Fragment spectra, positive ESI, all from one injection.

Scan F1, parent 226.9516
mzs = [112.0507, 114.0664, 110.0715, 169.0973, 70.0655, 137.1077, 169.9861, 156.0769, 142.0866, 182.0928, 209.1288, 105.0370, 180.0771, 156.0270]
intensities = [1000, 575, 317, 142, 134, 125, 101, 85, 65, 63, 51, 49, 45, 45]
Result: Probably not a sample metabolite as such: salt cluster ion, C3HO4F3Na3+. This scan alone may not settle the call. (p = 0.95). tR 0.2 min.

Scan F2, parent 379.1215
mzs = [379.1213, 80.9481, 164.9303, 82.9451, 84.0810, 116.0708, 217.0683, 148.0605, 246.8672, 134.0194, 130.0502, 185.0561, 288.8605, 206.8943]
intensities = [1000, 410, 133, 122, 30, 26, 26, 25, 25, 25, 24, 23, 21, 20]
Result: Low-mass fragments fit 130.0502 C5H8NO3+, 116.0708 C5H10NO2+, 84.0810 C5H10N+. Formula: undetermined. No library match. tR 0.3 min.

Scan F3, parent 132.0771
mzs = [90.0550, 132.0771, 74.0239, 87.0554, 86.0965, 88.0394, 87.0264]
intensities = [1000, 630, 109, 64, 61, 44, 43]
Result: [M+H]+ of C4H9N3O2, probably Creatine, CN(CC(=O)O)C(=N)N. (p = 0.87). tR 0.3 min.
Candidates for C4H9N3O2 [M+H]+, with the chance of each: Creatine, CN(CC(=O)O)C(=N)N (0.87) | not listed (0.13)
Fragment ions: 74.0239 C2H4NO2+ | 87.0554 C3H7N2O+ | 88.0394 C3H6NO2+ | 90.0550 C3H8NO2+ | 132.0771 C4H10N3O2+ (precursor)

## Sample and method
Species: Mus musculus
Mass spectrometer: Q Exactive
Study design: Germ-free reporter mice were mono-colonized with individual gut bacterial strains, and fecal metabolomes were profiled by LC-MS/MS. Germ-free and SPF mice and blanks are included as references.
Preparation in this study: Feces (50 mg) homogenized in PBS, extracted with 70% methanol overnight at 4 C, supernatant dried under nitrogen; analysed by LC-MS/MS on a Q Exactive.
Sample metadata: material: feces; treatment: mono-colonized with Clostridium sporogenes
Study: Mono-Colonized GF Reporter Mice
Repository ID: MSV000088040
